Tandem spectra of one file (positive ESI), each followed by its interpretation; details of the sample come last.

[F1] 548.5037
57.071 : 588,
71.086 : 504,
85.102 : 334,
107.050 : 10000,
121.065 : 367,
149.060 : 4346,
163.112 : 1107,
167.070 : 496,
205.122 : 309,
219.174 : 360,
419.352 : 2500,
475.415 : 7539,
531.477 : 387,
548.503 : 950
[M+NH4]+ of C35H62O3; probably Irganox 1076, CCCCCCCCCCCCCCCCCCOC(=O)CCc1cc(C(C)(C)C)c(O)c(C(C)(C)C)c1 or a near isomer. Likely class: Fatty Acyls. Eluted at 1183 s.
Structure candidates for C35H62O3 [M+NH4]+, most likely first: Irganox 1076, CCCCCCCCCCCCCCCCCCOC(=O)CCc1cc(C(C)(C)C)c(O)c(C(C)(C)C)c1 0.75 | octadecyl 3-(2,3-ditert-butyl-4-hydroxyphenyl)propanoate, CCCCCCCCCCCCCCCCCCOC(=O)CCc1ccc(O)c(C(C)(C)C)c1C(C)(C)C 0.03 | none of these 0.22
Annotated peaks: m/z 548.503 precursor | m/z 475.415 C31H55O3+ (C4H11N lost) | m/z 167.070 C9H11O3+ | m/z 163.112 C11H15O+ | m/z 149.060 C9H9O2+ | m/z 107.050 C7H7O+ | m/z 71.086 C5H11+ | m/z 57.071 C4H9+

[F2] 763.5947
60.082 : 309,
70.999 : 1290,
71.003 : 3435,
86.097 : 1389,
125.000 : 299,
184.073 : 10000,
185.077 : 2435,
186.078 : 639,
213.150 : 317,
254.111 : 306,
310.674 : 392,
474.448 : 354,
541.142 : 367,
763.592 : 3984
Ion formula probably C41H84N2O8P+. Eluted at 1192 s.
Annotated peaks: m/z 763.592 precursor | m/z 86.097 C5H12N+

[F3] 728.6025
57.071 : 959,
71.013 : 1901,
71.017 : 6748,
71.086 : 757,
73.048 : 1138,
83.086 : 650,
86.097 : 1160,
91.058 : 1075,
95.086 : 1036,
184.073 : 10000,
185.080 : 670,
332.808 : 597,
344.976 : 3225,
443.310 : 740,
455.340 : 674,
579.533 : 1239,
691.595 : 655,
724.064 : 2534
Low-mass fragments fit 95.086 C7H11+, 86.097 C5H12N+, 83.086 C6H11+, 71.086 C5H11+, 71.013 C3H3O2+. Eluted at 1192 s.

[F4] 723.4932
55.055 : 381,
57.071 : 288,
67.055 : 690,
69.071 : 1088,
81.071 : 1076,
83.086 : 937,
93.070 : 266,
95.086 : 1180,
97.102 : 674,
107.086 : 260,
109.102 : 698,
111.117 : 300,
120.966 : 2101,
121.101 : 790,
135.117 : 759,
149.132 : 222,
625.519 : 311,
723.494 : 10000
Ion formula probably C39H73NaO8P+. Likely class: Glycerophospholipids. Eluted at 1192 s.
Annotated peaks: m/z 723.494 precursor | m/z 625.519 C39H70NaO4+ (H3PO4 lost) | m/z 149.132 C11H17+ | m/z 135.117 C10H15+ | m/z 121.101 C9H13+ | m/z 111.117 C8H15+ | m/z 109.102 C8H13+ | m/z 107.086 C8H11+ | m/z 97.102 C7H13+ | m/z 95.086 C7H11+ | m/z 93.070 C7H9+ | m/z 83.086 C6H11+ | m/z 81.071 C6H9+ | m/z 69.071 C5H9+ | m/z 67.055 C5H7+ | m/z 57.071 C4H9+ | m/z 55.055 C4H7+

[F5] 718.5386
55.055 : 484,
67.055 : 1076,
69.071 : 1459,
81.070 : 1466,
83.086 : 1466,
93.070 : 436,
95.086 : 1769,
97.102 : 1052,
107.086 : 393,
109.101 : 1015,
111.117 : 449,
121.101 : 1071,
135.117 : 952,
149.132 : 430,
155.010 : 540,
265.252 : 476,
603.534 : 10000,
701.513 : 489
Ion formula C39H77NO8P+; adduct and structure open. Likely class: Glycerophospholipids. Eluted at 1193 s.
Annotated peaks: m/z 701.513 C39H74O8P+ (NH3 lost) | m/z 155.010 C3H8O5P+ | m/z 149.132 C11H17+ | m/z 135.117 C10H15+ | m/z 121.101 C9H13+ | m/z 111.117 C8H15+ | m/z 109.101 C8H13+ | m/z 97.102 C7H13+ | m/z 95.086 C7H11+ | m/z 93.070 C7H9+ | m/z 83.086 C6H11+ | m/z 81.070 C6H9+ | m/z 69.071 C5H9+ | m/z 67.055 C5H7+ | m/z 55.055 C4H7+

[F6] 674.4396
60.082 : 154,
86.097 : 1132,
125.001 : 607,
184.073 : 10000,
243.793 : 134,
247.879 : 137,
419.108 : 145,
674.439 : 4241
Ion formula probably C35H65NO9P+. Eluted at 1195 s.
Annotated peaks: m/z 674.439 precursor | m/z 86.097 C5H12N+

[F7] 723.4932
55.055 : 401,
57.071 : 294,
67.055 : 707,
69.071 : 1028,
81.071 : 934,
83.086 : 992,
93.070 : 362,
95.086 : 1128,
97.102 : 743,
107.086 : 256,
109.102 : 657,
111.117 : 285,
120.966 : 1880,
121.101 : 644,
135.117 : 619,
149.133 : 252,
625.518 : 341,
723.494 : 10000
Ion formula probably C39H73NaO8P+. Likely class: Glycerophospholipids. Eluted at 1182 s.
Annotated peaks: m/z 723.494 precursor | m/z 625.518 C39H70NaO4+ (H3PO4 lost) | m/z 149.133 C11H17+ | m/z 135.117 C10H15+ | m/z 121.101 C9H13+ | m/z 111.117 C8H15+ | m/z 109.102 C8H13+ | m/z 107.086 C8H11+ | m/z 97.102 C7H13+ | m/z 95.086 C7H11+ | m/z 93.070 C7H9+ | m/z 83.086 C6H11+ | m/z 81.071 C6H9+ | m/z 69.071 C5H9+ | m/z 67.055 C5H7+ | m/z 57.071 C4H9+ | m/z 55.055 C4H7+

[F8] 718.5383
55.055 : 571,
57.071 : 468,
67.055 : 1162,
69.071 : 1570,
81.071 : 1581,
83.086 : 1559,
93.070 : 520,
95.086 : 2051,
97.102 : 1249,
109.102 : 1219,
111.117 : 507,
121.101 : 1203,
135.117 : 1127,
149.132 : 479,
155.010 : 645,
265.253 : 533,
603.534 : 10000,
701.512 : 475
Ion formula C39H77NO8P+; adduct and structure open. Likely class: Glycerophospholipids. Eluted at 1183 s.
Annotated peaks: m/z 701.512 C39H74O8P+ (NH3 lost) | m/z 155.010 C3H8O5P+ | m/z 149.132 C11H17+ | m/z 135.117 C10H15+ | m/z 121.101 C9H13+ | m/z 111.117 C8H15+ | m/z 109.102 C8H13+ | m/z 97.102 C7H13+ | m/z 95.086 C7H11+ | m/z 93.070 C7H9+ | m/z 83.086 C6H11+ | m/z 81.071 C6H9+ | m/z 69.071 C5H9+ | m/z 67.055 C5H7+ | m/z 57.071 C4H9+ | m/z 55.055 C4H7+

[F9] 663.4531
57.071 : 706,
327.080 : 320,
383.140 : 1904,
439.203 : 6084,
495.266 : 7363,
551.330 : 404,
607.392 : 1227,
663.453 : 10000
Ion formula C42H64O4P+; adduct and structure open. Eluted at 1196 s.

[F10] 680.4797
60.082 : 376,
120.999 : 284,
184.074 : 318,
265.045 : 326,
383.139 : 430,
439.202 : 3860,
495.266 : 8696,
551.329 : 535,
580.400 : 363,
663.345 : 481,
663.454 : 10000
Likely Tris(2,4-di-tert-butylphenyl)phosphate, CC(C)(C)c1ccc(OP(=O)(Oc2ccc(C(C)(C)C)cc2C(C)(C)C)Oc2ccc(C(C)(C)C)cc2C(C)(C)C)c(C(C)(C)C)c1 (C42H63O4P, [M+NH4]+). Eluted at 1197 s.

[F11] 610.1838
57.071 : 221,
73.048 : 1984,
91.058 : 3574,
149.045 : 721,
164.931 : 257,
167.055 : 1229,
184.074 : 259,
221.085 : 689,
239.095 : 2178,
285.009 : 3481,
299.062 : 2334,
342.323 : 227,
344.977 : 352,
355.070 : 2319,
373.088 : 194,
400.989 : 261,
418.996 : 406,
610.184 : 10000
Likely siloxane background ion. Eluted at 1194 s.

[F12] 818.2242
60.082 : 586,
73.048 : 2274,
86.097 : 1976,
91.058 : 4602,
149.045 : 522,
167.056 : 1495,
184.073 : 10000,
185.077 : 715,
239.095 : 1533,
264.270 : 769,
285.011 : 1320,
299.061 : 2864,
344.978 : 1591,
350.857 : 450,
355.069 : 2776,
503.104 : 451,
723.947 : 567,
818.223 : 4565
Likely siloxane background ion. This scan alone may not settle the call. Eluted at 1195 s.

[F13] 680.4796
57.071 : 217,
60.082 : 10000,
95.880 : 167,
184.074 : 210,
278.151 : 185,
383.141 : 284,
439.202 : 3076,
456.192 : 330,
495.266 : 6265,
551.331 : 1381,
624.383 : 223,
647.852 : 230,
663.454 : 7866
Ion formula probably C42H67NO4P+. Eluted at 1185 s.
Annotated peaks: m/z 663.454 C42H64O4P+ (NH3 lost) | m/z 551.331 C34H48O4P+ (C8H19N lost) | m/z 495.266 C30H40O4P+ (C12H27N lost)

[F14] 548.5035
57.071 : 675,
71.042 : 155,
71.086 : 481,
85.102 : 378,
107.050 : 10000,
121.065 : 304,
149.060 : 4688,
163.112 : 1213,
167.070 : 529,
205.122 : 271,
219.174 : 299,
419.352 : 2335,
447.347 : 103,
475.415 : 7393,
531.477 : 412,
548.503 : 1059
[M+NH4]+ of C35H62O3; probably Irganox 1076, CCCCCCCCCCCCCCCCCCOC(=O)CCc1cc(C(C)(C)C)c(O)c(C(C)(C)C)c1 or a near isomer. Likely class: Fatty Acyls. Eluted at 1195 s.
Structure candidates for C35H62O3 [M+NH4]+, most likely first: Irganox 1076, CCCCCCCCCCCCCCCCCCOC(=O)CCc1cc(C(C)(C)C)c(O)c(C(C)(C)C)c1 0.72 | octadecyl 3-(2,3-ditert-butyl-4-hydroxyphenyl)propanoate, CCCCCCCCCCCCCCCCCCOC(=O)CCc1ccc(O)c(C(C)(C)C)c1C(C)(C)C 0.05 | none of these 0.23
Annotated peaks: m/z 548.503 precursor | m/z 167.070 C9H11O3+ | m/z 163.112 C11H15O+ | m/z 149.060 C9H9O2+ | m/z 107.050 C7H7O+ | m/z 71.086 C5H11+ | m/z 57.071 C4H9+

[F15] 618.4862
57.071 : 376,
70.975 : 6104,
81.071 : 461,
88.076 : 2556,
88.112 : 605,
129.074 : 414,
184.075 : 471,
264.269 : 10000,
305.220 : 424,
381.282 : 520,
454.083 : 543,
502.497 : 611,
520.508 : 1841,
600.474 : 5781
Low-mass fragments fit 88.112 C5H14N+, 88.076 C4H10NO+. Eluted at 1190 s.

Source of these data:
Mass spectrometer: Q Exactive
Preparation in this study: Mouse whole brain chloroform lipid extract diluted 3x; reverse phase LC, Q Exactive, positive electrospray, MS/MS with inclusion list at several collision energies.
Method: reverse phase LC, Q Exactive, positive mode
Run type: standard
Material: lipid standard mix
Project: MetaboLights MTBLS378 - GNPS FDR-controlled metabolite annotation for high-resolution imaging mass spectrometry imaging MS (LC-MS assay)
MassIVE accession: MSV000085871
